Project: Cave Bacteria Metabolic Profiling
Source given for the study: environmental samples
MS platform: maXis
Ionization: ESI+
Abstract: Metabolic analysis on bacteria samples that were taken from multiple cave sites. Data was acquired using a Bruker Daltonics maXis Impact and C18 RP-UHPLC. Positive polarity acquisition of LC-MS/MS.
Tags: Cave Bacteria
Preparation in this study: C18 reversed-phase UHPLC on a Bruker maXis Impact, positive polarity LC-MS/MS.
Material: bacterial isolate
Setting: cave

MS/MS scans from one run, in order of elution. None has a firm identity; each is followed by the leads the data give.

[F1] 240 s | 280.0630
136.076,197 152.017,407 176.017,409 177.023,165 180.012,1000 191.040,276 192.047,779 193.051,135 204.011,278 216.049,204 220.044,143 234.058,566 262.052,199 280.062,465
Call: Losses from the precursor: H2O to 262.052, CH2O2 to 234.058, C2H4O2 to 220.044, CH2O2 + H2O to 216.049. Fragments: 234.058 C12H12NO2S+, 192.047 C10H10NOS+, 180.012 C8H6NO2S+. Likely formula C13H13NO4S ([M+H]+, ion C13H14NO4S+).

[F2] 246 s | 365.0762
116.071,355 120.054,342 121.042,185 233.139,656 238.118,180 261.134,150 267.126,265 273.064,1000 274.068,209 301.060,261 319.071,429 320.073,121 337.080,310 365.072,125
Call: Losses from the precursor: CO to 337.080, CH2O2 to 319.071, CH2O2 + H2O to 301.060. By mass alone: 116.071 C5H10NO2+. Formula: undetermined. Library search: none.

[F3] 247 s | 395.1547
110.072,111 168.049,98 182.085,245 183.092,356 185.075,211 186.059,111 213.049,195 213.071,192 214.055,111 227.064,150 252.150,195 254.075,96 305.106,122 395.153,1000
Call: Ranked ion formulas (unconfirmed): C21H23N4O2S+ (score 0.08, explains 96%). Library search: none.

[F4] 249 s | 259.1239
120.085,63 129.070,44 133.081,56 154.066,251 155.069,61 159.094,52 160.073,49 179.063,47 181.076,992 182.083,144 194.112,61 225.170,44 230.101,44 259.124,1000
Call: Losses from the precursor: C6H6 to 181.076. Likely formula C18H14N2 ([M+H]+, ion C18H15N2+). A better scan would help confirm this.
Possible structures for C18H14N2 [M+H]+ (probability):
1-benzyl-9H-pyrido[3,4-b]indole, c1ccc(Cc2nccc3c2[nH]c2ccccc23)cc1 15%
Marinoquinoline C, c1ccc(Cc2nc3ccccc3c3cc[nH]c23)cc1 6%
something else 79%

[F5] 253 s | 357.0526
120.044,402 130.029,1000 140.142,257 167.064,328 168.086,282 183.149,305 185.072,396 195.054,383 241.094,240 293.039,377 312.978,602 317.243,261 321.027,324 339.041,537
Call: Losses from the precursor: H2O to 339.041, CH2O2 + H2O to 293.039. By mass alone: 140.142 C9H18N+. Formula: undetermined. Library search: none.

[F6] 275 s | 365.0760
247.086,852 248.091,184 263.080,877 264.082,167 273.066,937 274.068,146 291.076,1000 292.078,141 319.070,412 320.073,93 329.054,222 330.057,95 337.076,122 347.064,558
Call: Losses from the precursor: H2O to 347.064, 2 H2O to 329.054, CH2O2 to 319.070, C2H2O3 to 291.076. Peaks explained: 291.076 C17H11N2O3+, 273.066 C17H9N2O2+, 263.080 C16H11N2O2+. Best ion formula, uncertain: C19H13N2O6+.

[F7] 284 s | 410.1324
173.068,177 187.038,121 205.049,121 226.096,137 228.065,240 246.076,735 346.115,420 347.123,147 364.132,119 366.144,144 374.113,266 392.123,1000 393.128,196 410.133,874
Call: Losses from the precursor: H2O to 392.123, 2 H2O to 374.113, CO2 to 366.144, CH2O2 + H2O to 346.115. Ranked ion formulas (unconfirmed): C14H25N3O9P+ (score 0.55, explains 100%); C21H20N3O6+ (score 0.12, explains 96%); C19H21N3NaO6+ (score 0.09, explains 96%). Top candidate: [M+H]+ of C14H24N3O9P. If C14H25N3O9P+: assigned ions: 392.123 C14H23N3O8P+, 374.113 C14H21N3O7P+. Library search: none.

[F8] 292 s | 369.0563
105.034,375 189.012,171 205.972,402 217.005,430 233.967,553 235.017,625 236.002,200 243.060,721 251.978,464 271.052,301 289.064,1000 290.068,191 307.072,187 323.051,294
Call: Losses from the precursor: CH2O2 to 323.051. Ranked ion formulas (unconfirmed): C15H17N2O5S2+ (score 0.32, explains 100%). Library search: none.
